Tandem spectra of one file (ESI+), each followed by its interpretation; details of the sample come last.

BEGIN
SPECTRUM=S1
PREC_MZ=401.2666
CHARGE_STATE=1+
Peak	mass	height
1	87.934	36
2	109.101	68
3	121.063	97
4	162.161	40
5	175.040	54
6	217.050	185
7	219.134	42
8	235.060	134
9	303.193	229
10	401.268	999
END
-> C23H38NaO4+; most likely C23H38O4 as [M+Na]+. No structure assigned. Retention time: 9.4 min.

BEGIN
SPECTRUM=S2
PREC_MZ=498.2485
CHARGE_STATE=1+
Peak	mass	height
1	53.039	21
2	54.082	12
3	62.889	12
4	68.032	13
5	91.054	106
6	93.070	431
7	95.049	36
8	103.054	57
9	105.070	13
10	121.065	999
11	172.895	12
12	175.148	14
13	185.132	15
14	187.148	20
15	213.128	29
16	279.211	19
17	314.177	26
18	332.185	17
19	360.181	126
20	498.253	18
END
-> Formula candidates: C28H36NO7+ 0.89. Assuming C28H36NO7+: main product ions: 360.181 C20H26NO5+, 121.065 C8H9O+, 103.054 C8H7+, 93.070 C7H9+, 91.054 C7H7+. Retention time: 9.5 min.

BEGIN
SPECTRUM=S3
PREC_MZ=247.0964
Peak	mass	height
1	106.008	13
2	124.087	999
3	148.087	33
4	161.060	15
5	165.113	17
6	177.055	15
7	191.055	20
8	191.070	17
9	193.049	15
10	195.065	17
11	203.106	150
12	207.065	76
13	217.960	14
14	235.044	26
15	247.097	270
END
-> Precursor loses CO2 to 203.106. Low-mass fragments fit 124.087 C6H10N3+. Retention time: 9.5 min.

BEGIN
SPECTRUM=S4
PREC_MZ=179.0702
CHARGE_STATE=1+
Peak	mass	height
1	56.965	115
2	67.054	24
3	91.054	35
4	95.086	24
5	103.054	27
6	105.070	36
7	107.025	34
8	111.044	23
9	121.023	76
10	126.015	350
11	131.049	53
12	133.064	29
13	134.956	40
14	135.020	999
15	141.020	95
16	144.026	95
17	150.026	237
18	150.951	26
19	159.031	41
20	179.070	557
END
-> Best ion formula, uncertain: C10H11O3+. This spectrum alone may not be enough to confirm it. Much of the strong signal is not assigned to this ion. Retention time: 9.5 min.

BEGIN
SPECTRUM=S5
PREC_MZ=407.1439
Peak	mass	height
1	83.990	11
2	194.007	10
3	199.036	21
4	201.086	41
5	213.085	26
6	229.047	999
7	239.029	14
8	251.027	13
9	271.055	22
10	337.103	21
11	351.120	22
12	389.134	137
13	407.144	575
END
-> Precursor loses H2O to 389.134. Retention time: 9.5 min.

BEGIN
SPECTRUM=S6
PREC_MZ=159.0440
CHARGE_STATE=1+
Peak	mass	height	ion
1	53.039	49
2	55.935	98
3	65.039	46
4	77.039	30
5	88.969	26
6	90.977	79
7	91.054	310
8	95.049	193
9	100.076	89
10	102.046	43
11	103.054	999	C8H7+ loss of C2O2
12	105.045	41
13	117.070	20
14	117.960	40
15	121.065	152
16	125.961	37
17	128.951	114
18	131.049	170	C9H7O+ loss of CO
19	135.945	39
20	146.962	75
21	153.956	22
22	159.044	493	precursor
END
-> C10H7O2+; most likely C10H6O2 as [M+H]+. No structure assigned. Retention time: 9.5 min.

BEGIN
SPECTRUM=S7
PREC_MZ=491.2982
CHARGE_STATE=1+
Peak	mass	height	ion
1	77.951	35
2	111.005	92	C3H4NaO3+
3	112.013	135
4	121.062	56	C6H10NaO+
5	210.086	47
6	309.167	54	C15H26NaO5+
7	401.267	54
8	403.281	106	C23H40NaO4+ loss of C3H4O3
9	407.241	77	C21H36NaO6+ loss of C5H8O
10	491.298	999	precursor
END
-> Best ion formula, uncertain: C26H44NaO7+. Retention time: 9.7 min.

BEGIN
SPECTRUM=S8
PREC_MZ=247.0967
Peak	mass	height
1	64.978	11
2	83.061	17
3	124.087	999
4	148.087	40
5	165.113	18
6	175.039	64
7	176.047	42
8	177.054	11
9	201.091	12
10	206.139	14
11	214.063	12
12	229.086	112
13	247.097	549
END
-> Precursor loses H2O to 229.086. Low-mass fragments fit 124.087 C6H10N3+. Retention time: 10.4 min.

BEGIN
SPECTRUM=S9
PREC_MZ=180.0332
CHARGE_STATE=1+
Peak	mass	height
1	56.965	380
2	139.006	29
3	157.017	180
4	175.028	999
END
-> Reads as calcium adduct ion (CaC7H10NO2+). Retention time: 10.4 min.

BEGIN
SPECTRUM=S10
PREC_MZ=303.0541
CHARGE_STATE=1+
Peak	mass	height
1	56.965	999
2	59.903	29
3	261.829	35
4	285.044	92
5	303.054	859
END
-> Likely inorganic or metal-containing ion. Retention time: 10.4 min.

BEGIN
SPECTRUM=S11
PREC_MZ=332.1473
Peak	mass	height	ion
1	55.055	43	C4H7+
2	80.980	31
3	83.049	144	C5H7O+
4	84.053	97
5	136.928	33
6	153.974	34
7	214.085	40
8	216.066	39
9	229.086	229	C14H13O3+
10	230.089	586
11	231.092	621
12	232.095	999	C11H15NNaO3+
13	249.102	135
14	250.105	155	C11H17NNaO4+ loss of C5H6O
15	332.147	999	precursor
END
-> Best ion formula, uncertain: C16H23NNaO5+. Retention time: 10.5 min.

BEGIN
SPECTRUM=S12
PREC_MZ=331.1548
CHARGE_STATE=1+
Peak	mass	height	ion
1	64.978	17
2	155.085	11
3	173.096	10
4	175.039	14
5	183.080	15
6	201.092	16
7	211.075	38
8	213.054	33
9	214.063	38
10	229.086	999	C14H13O3+
11	231.091	12
12	247.097	159	C14H15O4+ loss of C5H8O
13	313.180	10
14	331.154	423	precursor
END
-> Best ion formula, uncertain: C19H23O5+. Retention time: 10.6 min.
Chance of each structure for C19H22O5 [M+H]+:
- CCCCC(=O)OC1Cc2cc3ccc(=O)oc3cc2OC1(C)C, p=10%
- CC(C)CC(=O)OC1Cc2cc3ccc(=O)oc3cc2OC1(C)C, p=4%
- other, p=86%

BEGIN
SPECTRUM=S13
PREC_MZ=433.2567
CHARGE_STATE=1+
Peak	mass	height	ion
1	83.019	58
2	97.028	96	C5H5O2+
3	181.086	551	C10H13O3+
4	264.274	57
5	316.344	55
6	341.209	176	C20H30NaO3+ loss of C3H8O3
7	373.236	573	C21H34NaO4+ loss of C2H4O2
8	433.256	999	precursor
END
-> Best ion formula, uncertain: C23H38NaO6+. Retention time: 10.8 min.
Chance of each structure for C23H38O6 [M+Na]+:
- COC1CCC2(C)OCC(C)C3CC(C)C(OC(C)=O)C4C(CC1(C)O)OC2C34, p=17%
- other, p=83%

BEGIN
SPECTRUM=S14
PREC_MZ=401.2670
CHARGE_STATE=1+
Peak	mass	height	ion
1	74.074	15
2	81.962	20
3	120.055	26
4	121.062	146	C6H10NaO+
5	134.167	15
6	205.120	149	C11H18NaO2+
7	206.128	76
8	219.136	62	C12H20NaO2+
9	285.188	20
10	303.193	369	C17H28NaO3+ loss of C6H10O
11	317.210	34	C18H30NaO3+ loss of C5H8O
12	401.267	999	precursor
END
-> C23H38NaO4+; most likely C23H38O4 as [M+Na]+. No structure assigned. Retention time: 11.1 min.
Chance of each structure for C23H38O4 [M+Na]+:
- CC=C(C)C(O)C(C)C=C(C)C(O)C(C)C=C(C)C(O)C(C)C=C(C)C=O, p=16%
- other, p=84%

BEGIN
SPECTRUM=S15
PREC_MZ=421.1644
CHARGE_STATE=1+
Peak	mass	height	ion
1	51.926	31
2	99.127	49
3	137.023	80	C7H5O3+
4	143.086	56	C11H11+
5	171.081	56	C12H11O+
6	187.077	47
7	199.075	101	C13H11O2+
8	213.054	60	C13H9O3+
9	215.069	61	C13H11O3+
10	227.070	87	C14H11O3+
11	241.049	320	C14H9O4+
12	243.066	44	C14H11O4+
13	255.066	296	C15H11O4+
14	256.075	70
15	286.832	45
16	297.113	278	C18H17O4+
17	311.128	273	C19H19O4+
18	365.102	624	C21H17O6+ loss of C4H8
19	387.778	50
20	410.831	44
21	421.165	999	precursor
END
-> C25H25O6+; most likely C25H24O6 as [M+H]+. No structure assigned. Retention time: 11.1 min.
Chance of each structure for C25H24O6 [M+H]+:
- Eryvarin G, CC(C)=CCc1c2c(cc3c(=O)c(Oc4ccc(O)cc4O)coc13)C=CC(C)(C)O2, p=13%
- other, p=87%

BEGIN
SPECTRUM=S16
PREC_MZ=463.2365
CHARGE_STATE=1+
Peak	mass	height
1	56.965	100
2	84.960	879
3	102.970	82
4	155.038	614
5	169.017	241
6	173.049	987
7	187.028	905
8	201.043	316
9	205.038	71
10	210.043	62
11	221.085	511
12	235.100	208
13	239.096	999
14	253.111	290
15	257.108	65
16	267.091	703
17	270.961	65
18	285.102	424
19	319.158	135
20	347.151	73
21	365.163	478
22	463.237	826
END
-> Unassigned. Retention time: 11.2 min.

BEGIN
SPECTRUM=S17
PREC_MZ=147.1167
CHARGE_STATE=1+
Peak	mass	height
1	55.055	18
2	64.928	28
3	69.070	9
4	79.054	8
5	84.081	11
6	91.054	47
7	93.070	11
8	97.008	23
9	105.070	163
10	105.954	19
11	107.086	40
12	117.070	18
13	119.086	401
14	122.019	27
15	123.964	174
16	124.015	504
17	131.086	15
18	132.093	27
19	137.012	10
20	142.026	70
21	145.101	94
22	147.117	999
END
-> Best ion formula, uncertain: C11H15+. Possibly formed in the source. Retention time: 11.2 min.

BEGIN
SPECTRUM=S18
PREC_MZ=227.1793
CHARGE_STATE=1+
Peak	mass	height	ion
1	69.070	49	C5H9+
2	83.086	49	C6H11+
3	90.977	999
4	93.070	67	C7H9+
5	93.896	37
6	100.112	42
7	107.086	119	C8H11+
8	119.086	170	C9H11+
9	121.101	113	C9H13+
10	133.101	169	C10H13+ loss of C7H10
11	145.101	41	C11H13+ loss of C6H10
12	156.093	79
13	157.102	134	C12H13+ loss of C5H10
14	158.964	57
15	170.109	61
16	171.117	457	C13H15+ loss of C4H8
17	185.133	347	C14H17+ loss of C3H6
18	198.095	40
19	198.141	60
20	199.148	78	C15H19+ loss of C2H4
21	212.155	87
22	227.180	932	precursor
END
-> Ion formula C17H23+; adduct and structure open. Another ion of the same compound would help confirm this. Retention time: 11.2 min.

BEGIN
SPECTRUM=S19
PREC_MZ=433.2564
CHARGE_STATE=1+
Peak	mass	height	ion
1	107.086	130	C8H11+
2	125.935	47
3	135.081	45	C9H11O+
4	181.086	105	C10H13O3+
5	195.102	44	C11H15O3+
6	213.112	149	C11H17O4+
7	257.190	62	C18H25O+
8	341.208	652	C20H30NaO3+ loss of C3H8O3
9	373.235	282	C21H34NaO4+ loss of C2H4O2
10	401.229	349	C22H34NaO5+ loss of CH4O
11	433.256	999	precursor
END
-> C23H38NaO6+; most likely C23H38O6 as [M+Na]+. No structure assigned. Retention time: 11.3 min.
Chance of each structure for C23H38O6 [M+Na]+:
- COC1CCC2(C)OCC(C)C3CC(C)C(OC(C)=O)C4C(CC1(C)O)OC2C34, p=43%
- COC1CC2(CCC3(CCCC4C(C)(C)C(OC(C)=O)CCC43C)O2)C(OC)O1, p=11%
- other, p=46%

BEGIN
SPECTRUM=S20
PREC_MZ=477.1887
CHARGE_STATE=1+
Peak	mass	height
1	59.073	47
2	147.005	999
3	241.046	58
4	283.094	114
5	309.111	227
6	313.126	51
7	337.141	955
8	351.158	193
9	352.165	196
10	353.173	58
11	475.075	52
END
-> Formula candidates: C26H30NaO7+ 0.85. The first would be C26H30O7 as [M+Na]+. Assuming C26H30NaO7+: fragment formulas: 353.173 C20H26NaO4+, 351.158 C20H24NaO4+, 337.141 C19H22NaO4+, 313.126 C13H22NaO7+, 309.111 C17H18NaO4+, 283.094 C15H16NaO4+, 147.005 C6H4NaO3+. Retention time: 11.6 min.

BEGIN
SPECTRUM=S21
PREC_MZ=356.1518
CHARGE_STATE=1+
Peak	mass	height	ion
1	57.066	26
2	67.055	57	C5H7+
3	81.070	57	C6H9+
4	94.074	31
5	106.073	39
6	109.101	111	C8H13+
7	110.104	60
8	112.957	31
9	121.101	30
10	123.117	175	C9H15+
11	124.120	136
12	146.105	37
13	151.112	33	C10H15O+
14	152.115	56
15	187.034	136
16	188.037	145
17	216.031	55
18	254.084	38	C13H9FN5+
19	310.147	787	C17H17FN5+ loss of CH2O2
20	338.142	96	C18H17FN5O+ loss of H2O
21	356.152	999	precursor
END
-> Best ion formula, uncertain: C18H19FN5O2+. Retention time: 11.8 min.

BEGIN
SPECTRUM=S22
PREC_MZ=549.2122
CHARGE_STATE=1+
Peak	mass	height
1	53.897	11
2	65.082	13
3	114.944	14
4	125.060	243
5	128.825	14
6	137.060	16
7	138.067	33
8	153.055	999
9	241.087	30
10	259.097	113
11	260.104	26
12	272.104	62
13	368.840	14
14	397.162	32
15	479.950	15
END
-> Low-mass fragments fit 153.055 C8H9O3+, 125.060 C7H9O2+. Retention time: 12.1 min.

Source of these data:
Mass spectrometer: Q Exactive
Preparation in this study: Natural product library plates analysed by LC-MS/MS, Q Exactive, positive ionisation mode.
Sample: method: Q Exactive, positive mode; material: natural product library plate
Title: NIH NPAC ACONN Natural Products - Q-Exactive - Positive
Keywords: Natural Products
Repository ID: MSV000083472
